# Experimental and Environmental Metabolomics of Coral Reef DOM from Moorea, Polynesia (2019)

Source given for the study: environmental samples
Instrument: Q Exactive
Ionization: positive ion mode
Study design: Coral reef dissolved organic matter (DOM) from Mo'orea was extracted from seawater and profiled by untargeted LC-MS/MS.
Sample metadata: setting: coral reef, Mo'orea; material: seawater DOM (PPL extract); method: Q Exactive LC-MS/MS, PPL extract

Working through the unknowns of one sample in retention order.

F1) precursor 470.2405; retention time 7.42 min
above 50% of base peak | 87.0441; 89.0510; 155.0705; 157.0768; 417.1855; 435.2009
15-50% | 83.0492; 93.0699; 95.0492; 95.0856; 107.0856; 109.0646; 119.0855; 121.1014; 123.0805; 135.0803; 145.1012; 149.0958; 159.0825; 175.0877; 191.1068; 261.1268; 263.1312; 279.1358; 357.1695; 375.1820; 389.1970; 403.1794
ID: C23H36NO9+; most likely C23H32O9 as [M+NH4]+. No structure assigned. This scan alone may not settle the call. Estimated probability 0.71.
Peak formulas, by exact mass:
- 83.0492 C5H7O+
- 87.0441 C4H7O2+
- 93.0699 C7H9+
- 95.0492 C6H7O+
- 95.0856 C7H11+
- 107.0856 C8H11+
- 109.0646 C7H9O+
- 119.0855 C9H11+
- 121.1014 C9H13+
- 123.0805 C8H11O+
- 135.0803 C9H11O+
- 145.1012 C11H13+
- 149.0958 C10H13O+
- 155.0705 C8H11O3+
- 191.1068 C12H15O2+
- 357.1695 C21H25O5+
- 389.1970 C22H29O6+
- 435.2009 C23H31O8+

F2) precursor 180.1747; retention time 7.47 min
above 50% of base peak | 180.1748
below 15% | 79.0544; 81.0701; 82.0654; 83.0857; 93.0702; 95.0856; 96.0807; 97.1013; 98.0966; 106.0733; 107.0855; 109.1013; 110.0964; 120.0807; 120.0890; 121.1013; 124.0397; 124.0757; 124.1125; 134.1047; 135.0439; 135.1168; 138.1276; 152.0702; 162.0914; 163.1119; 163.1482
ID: Ion formula C12H22N+; adduct and structure open. Possibly formed in the source. Estimated probability 1.00.
Peak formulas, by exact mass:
- 79.0544 C6H7+
- 81.0701 C6H9+
- 82.0654 C5H8N+
- 83.0857 C6H11+
- 93.0702 C7H9+
- 95.0856 C7H11+
- 96.0807 C6H10N+
- 97.1013 C7H13+
- 98.0966 C6H12N+
- 107.0855 C8H11+
- 109.1013 C8H13+
- 110.0964 C7H12N+
- 121.1013 C9H13+
- 124.1125 C8H14N+
- 135.1168 C10H15+
- 138.1276 C9H16N+
- 163.1482 C12H19+
- 180.1748 precursor

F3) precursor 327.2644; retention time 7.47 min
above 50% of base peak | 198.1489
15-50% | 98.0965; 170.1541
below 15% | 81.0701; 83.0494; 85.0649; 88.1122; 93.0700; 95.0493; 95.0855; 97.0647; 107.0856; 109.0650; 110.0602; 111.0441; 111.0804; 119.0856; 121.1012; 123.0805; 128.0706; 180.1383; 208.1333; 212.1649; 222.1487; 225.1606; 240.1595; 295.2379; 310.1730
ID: C18H35N2O3+; most likely C18H34N2O3 as [M+H]+. No structure assigned. Estimated probability 0.88.
Peak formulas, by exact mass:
- 81.0701 C6H9+
- 85.0649 C5H9O+
- 88.1122 C5H14N+
- 98.0965 C6H12N+
- 110.0602 C6H8NO+
- 170.1541 C10H20NO+
- 198.1489 C11H20NO2+
- 240.1595 C13H22NO3+

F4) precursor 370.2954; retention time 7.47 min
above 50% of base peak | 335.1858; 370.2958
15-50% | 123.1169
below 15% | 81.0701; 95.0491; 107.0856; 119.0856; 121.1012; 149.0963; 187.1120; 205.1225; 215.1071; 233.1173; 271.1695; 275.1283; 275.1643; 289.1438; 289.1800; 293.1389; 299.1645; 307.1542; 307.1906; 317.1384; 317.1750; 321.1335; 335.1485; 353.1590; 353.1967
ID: Tentative composition C21H40NO4+. Some main peaks are unassigned, so the spectrum may be mixed.

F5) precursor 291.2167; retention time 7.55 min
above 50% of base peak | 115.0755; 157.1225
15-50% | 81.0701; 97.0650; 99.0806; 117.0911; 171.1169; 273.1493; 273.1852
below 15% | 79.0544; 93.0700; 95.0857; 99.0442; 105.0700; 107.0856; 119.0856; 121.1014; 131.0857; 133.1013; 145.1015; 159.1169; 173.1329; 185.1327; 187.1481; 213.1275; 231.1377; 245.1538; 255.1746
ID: Tentative composition C15H31O5+. This scan alone may not settle the call. Estimated probability 0.74.
Peak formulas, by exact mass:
- 79.0544 C6H7+
- 81.0701 C6H9+
- 93.0700 C7H9+
- 95.0857 C7H11+
- 97.0650 C6H9O+
- 99.0442 C5H7O2+
- 99.0806 C6H11O+
- 105.0700 C8H9+
- 107.0856 C8H11+
- 115.0755 C6H11O2+
- 117.0911 C6H13O2+
- 119.0856 C9H11+
- 121.1014 C9H13+
- 131.0857 C10H11+
- 133.1013 C10H13+
- 145.1015 C11H13+
- 157.1225 C9H17O2+
- 159.1169 C12H15+
- 173.1329 C13H17+
- 187.1481 C14H19+

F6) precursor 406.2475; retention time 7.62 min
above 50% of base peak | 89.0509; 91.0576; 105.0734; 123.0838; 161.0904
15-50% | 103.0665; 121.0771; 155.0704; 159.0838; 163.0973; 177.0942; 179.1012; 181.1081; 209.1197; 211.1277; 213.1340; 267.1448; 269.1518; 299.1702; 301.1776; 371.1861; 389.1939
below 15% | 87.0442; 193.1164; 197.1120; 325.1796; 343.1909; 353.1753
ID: Low-mass fragments fit 155.0704 C8H11O3+, 87.0442 C4H7O2+. No formula scored well. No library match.

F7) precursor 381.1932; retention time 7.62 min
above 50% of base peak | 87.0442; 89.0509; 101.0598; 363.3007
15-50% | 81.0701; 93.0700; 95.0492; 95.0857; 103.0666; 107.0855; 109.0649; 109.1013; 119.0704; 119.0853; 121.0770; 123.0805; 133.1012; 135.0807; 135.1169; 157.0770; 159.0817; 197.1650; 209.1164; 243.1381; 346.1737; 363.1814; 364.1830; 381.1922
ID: Low-mass fragments fit 135.1169 C10H15+, 135.0807 C9H11O+, 133.1012 C10H13+, 123.0805 C8H11O+, 119.0853 C9H11+, 119.0704 C5H11O3+, 109.1013 C8H13+, 109.0649 C7H9O+, 107.0855 C8H11+, 101.0598 C5H9O2+, 95.0857 C7H11+, 95.0492 C6H7O+, 93.0700 C7H9+, 87.0442 C4H7O2+, 81.0701 C6H9+. No formula scored well. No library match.

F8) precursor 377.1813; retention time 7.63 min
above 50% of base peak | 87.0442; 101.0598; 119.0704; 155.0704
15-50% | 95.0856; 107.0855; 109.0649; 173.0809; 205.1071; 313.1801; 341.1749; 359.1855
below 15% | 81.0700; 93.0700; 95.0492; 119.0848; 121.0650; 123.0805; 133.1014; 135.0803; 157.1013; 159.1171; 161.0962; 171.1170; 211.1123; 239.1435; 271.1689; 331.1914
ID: Tentative composition C17H29O9+. Estimated probability 0.67.
Peak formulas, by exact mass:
- 81.0700 C6H9+
- 87.0442 C4H7O2+
- 93.0700 C7H9+
- 95.0492 C6H7O+
- 95.0856 C7H11+
- 101.0598 C5H9O2+
- 107.0855 C8H11+
- 109.0649 C7H9O+
- 119.0704 C5H11O3+
- 119.0848 C9H11+
- 121.0650 C8H9O+
- 123.0805 C8H11O+
- 133.1014 C10H13+
- 135.0803 C9H11O+
- 155.0704 C8H11O3+
- 157.1013 C12H13+
- 159.1171 C12H15+
- 161.0962 C11H13O+
- 171.1170 C13H15+
- 173.0809 C8H13O4+
- 205.1071 C9H17O5+
- 211.1123 C15H15O+

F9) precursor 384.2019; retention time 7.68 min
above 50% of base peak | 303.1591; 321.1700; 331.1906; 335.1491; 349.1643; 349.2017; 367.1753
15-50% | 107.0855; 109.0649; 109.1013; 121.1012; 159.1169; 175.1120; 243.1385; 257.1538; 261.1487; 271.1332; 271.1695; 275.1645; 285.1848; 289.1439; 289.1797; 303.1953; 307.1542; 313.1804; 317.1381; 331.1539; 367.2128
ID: C19H30NO7+; most likely C19H26O7 as [M+NH4]+. No structure assigned. Estimated probability 0.96.
Peak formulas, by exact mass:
- 107.0855 C8H11+
- 109.0649 C7H9O+
- 109.1013 C8H13+
- 121.1012 C9H13+
- 159.1169 C12H15+
- 175.1120 C12H15O+
- 243.1385 C16H19O2+
- 257.1538 C17H21O2+
- 261.1487 C16H21O3+
- 271.1332 C17H19O3+
- 271.1695 C18H23O2+
- 275.1645 C17H23O3+
- 289.1439 C17H21O4+
- 289.1797 C18H25O3+
- 303.1591 C18H23O4+
- 307.1542 C17H23O5+
- 317.1381 C18H21O5+
- 321.1700 C18H25O5+
- 331.1539 C19H23O5+
- 335.1491 C18H23O6+
- 349.1643 C19H25O6+
- 367.1753 C19H27O7+

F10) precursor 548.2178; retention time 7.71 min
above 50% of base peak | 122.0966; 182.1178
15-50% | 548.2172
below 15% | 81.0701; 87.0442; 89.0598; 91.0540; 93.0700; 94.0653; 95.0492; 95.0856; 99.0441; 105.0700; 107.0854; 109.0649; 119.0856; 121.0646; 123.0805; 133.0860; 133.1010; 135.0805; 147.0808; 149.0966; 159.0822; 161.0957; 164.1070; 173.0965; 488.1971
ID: Candidate ion formulas, none certain: C20H38NO16+, score 0.78; C33H30N3O5+, score 0.17. Under C20H38NO16+: fragment formulas: 488.1971 C18H34NO14+, 182.1178 C10H16NO2+, 164.1070 C10H14NO+, 133.0860 C6H13O3+, 95.0856 C7H11+, 89.0598 C4H9O2+. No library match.

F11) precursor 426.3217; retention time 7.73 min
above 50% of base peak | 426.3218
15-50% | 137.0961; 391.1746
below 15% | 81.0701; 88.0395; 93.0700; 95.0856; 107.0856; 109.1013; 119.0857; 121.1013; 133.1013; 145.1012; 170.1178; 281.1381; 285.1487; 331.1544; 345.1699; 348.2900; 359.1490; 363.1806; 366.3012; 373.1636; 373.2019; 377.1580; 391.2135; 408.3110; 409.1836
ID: Tentative composition C24H44NO5+. Estimated probability 0.73.
Peak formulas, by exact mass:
- 81.0701 C6H9+
- 88.0395 C3H6NO2+
- 93.0700 C7H9+
- 95.0856 C7H11+
- 107.0856 C8H11+
- 109.1013 C8H13+
- 119.0857 C9H11+
- 121.1013 C9H13+
- 133.1013 C10H13+
- 137.0961 C9H13O+
- 145.1012 C11H13+
- 170.1178 C9H16NO2+
- 348.2900 C22H38NO2+
- 366.3012 C22H40NO3+
- 408.3110 C24H42NO4+
- 426.3218 precursor

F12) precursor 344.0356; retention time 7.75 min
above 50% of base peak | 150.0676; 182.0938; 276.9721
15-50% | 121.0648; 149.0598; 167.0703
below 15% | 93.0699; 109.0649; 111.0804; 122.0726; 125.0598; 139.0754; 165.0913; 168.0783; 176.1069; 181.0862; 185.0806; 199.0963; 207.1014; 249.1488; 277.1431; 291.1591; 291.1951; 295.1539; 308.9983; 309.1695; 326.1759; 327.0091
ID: Losses from the precursor: NH3 to 327.0091. Low-mass fragments fit 125.0598 C7H9O2+, 121.0648 C8H9O+, 109.0649 C7H9O+, 93.0699 C7H9+. Candidate ion formulas, none certain: C14H15ClNO5S+, score 0.38. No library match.

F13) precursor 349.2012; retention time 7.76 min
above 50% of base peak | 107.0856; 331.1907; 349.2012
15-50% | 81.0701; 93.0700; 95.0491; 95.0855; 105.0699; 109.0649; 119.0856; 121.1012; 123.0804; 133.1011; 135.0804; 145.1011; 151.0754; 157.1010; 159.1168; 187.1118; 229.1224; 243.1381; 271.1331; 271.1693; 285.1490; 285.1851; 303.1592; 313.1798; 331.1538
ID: C20H29O5+; most likely C20H28O5 as [M+H]+. No structure assigned. Estimated probability 0.87.
Peak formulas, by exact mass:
- 81.0701 C6H9+
- 93.0700 C7H9+
- 95.0491 C6H7O+
- 95.0855 C7H11+
- 105.0699 C8H9+
- 107.0856 C8H11+
- 109.0649 C7H9O+
- 119.0856 C9H11+
- 121.1012 C9H13+
- 123.0804 C8H11O+
- 133.1011 C10H13+
- 135.0804 C9H11O+
- 145.1011 C11H13+
- 151.0754 C9H11O2+
- 157.1010 C12H13+
- 159.1168 C12H15+
- 187.1118 C13H15O+
- 229.1224 C15H17O2+
- 243.1381 C16H19O2+
- 271.1331 C17H19O3+
- 271.1693 C18H23O2+
- 285.1490 C18H21O3+
- 285.1851 C19H25O2+
- 303.1592 C18H23O4+
- 313.1798 C20H25O3+
- 331.1907 C20H27O4+
- 349.2012 precursor

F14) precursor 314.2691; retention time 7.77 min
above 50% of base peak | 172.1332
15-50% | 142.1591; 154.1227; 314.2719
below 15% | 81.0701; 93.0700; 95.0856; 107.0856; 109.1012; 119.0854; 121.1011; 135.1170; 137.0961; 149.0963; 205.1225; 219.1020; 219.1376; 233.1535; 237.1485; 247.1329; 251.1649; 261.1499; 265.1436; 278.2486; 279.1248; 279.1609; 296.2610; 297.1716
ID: C18H36NO3+; most likely C18H35NO3 as [M+H]+. No structure assigned. Estimated probability 0.85.
Peak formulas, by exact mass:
- 81.0701 C6H9+
- 93.0700 C7H9+
- 95.0856 C7H11+
- 107.0856 C8H11+
- 109.1012 C8H13+
- 119.0854 C9H11+
- 121.1011 C9H13+
- 135.1170 C10H15+
- 137.0961 C9H13O+
- 142.1591 C9H20N+
- 149.0963 C10H13O+
- 154.1227 C9H16NO+
- 172.1332 C9H18NO2+
- 278.2486 C18H32NO+
- 314.2719 precursor

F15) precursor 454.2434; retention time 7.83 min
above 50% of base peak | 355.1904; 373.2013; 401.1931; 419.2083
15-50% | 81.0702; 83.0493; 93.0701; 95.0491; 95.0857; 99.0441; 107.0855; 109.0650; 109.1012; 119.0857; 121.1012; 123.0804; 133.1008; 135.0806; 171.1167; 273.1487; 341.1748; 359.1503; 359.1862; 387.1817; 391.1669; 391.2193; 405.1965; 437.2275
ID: Ion formula C23H36NO8+; adduct and structure open. Estimated probability 0.99.
Peak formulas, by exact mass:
- 81.0702 C6H9+
- 83.0493 C5H7O+
- 93.0701 C7H9+
- 95.0491 C6H7O+
- 95.0857 C7H11+
- 99.0441 C5H7O2+
- 107.0855 C8H11+
- 109.0650 C7H9O+
- 109.1012 C8H13+
- 119.0857 C9H11+
- 121.1012 C9H13+
- 123.0804 C8H11O+
- 133.1008 C10H13+
- 135.0806 C9H11O+
- 171.1167 C13H15+
- 273.1487 C17H21O3+
- 341.1748 C21H25O4+
- 355.1904 C22H27O4+
- 359.1503 C20H23O6+
- 359.1862 C21H27O5+
- 373.2013 C22H29O5+
- 387.1817 C22H27O6+

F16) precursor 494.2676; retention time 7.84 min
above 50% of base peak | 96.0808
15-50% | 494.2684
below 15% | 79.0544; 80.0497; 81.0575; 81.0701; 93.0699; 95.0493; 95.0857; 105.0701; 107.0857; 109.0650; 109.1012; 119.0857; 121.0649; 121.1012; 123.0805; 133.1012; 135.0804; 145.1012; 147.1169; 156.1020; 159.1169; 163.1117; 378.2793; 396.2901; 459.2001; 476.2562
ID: Losses from the precursor: H3PO4 to 396.2901. Candidate ion formulas, none certain: C26H41NO6P+, score 0.58. Top candidate: [M+H]+ of C26H40NO6P. Under C26H41NO6P+: fragment formulas: 396.2901 C26H38NO2+, 96.0808 C6H10N+, 95.0493 C6H7O+. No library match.

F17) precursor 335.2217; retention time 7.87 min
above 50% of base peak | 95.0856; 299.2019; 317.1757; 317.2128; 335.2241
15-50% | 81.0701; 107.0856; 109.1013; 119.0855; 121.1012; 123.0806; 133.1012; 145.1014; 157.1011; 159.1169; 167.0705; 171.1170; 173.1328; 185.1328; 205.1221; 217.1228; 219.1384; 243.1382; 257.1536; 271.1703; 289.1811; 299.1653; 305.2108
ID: Losses from the precursor: CH2O to 305.2108, C2H6O to 289.1811. Low-mass fragments fit 173.1328 C13H17+, 171.1170 C13H15+, 167.0705 C9H11O3+, 159.1169 C12H15+, 157.1011 C12H13+, 145.1014 C11H13+, 133.1012 C10H13+, 123.0806 C8H11O+, 121.1012 C9H13+, 119.0855 C9H11+, 109.1013 C8H13+, 107.0856 C8H11+, 95.0856 C7H11+, 81.0701 C6H9+. No formula scored well. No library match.

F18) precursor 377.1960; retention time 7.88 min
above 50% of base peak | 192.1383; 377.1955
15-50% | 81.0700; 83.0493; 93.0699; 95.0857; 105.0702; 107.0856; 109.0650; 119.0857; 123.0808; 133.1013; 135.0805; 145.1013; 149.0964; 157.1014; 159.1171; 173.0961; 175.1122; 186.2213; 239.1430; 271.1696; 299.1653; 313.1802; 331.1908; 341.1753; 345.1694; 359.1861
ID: C21H29O6+; most likely C21H28O6 as [M+H]+. No structure assigned. Estimated probability 0.83.
Peak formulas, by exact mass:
- 81.0700 C6H9+
- 83.0493 C5H7O+
- 93.0699 C7H9+
- 95.0857 C7H11+
- 105.0702 C8H9+
- 107.0856 C8H11+
- 109.0650 C7H9O+
- 119.0857 C9H11+
- 123.0808 C8H11O+
- 133.1013 C10H13+
- 135.0805 C9H11O+
- 145.1013 C11H13+
- 149.0964 C10H13O+
- 157.1014 C12H13+
- 159.1171 C12H15+
- 173.0961 C12H13O+
- 175.1122 C12H15O+
- 239.1430 C17H19O+
- 271.1696 C18H23O2+
- 299.1653 C19H23O3+
- 313.1802 C20H25O3+
- 331.1908 C20H27O4+
- 341.1753 C21H25O4+
- 345.1694 C20H25O5+
- 359.1861 C21H27O5+
- 377.1955 precursor

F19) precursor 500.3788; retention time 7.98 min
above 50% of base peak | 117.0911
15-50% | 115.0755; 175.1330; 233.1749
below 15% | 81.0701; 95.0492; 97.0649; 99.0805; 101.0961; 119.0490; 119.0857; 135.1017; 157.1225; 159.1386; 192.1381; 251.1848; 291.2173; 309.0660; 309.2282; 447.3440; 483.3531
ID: [M+NH4]+ of C24H50O9, probably PPG (8), CC(O)COC(C)COC(C)COC(C)COC(C)COC(C)COC(C)COC(C)CO. Estimated probability 0.77.
Peak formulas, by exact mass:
- 99.0805 C6H11O+
- 101.0961 C6H13O+
- 115.0755 C6H11O2+
- 117.0911 C6H13O2+
- 175.1330 C9H19O3+
- 192.1381 C12H18NO+
- 233.1749 C12H25O4+
- 483.3531 C24H51O9+
Chance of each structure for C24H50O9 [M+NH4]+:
- PPG (8), CC(O)COC(C)COC(C)COC(C)COC(C)COC(C)COC(C)COC(C)CO (0.77)
- OCCCOCCCOCCCOCCCOCCCOCCCOCCCOCCCO (0.05)
- CC(O)COC(C)COC(C)COC(C)COCC(C)OCC(C)OCC(C)OCC(C)O (0.04)
- something else (0.14)
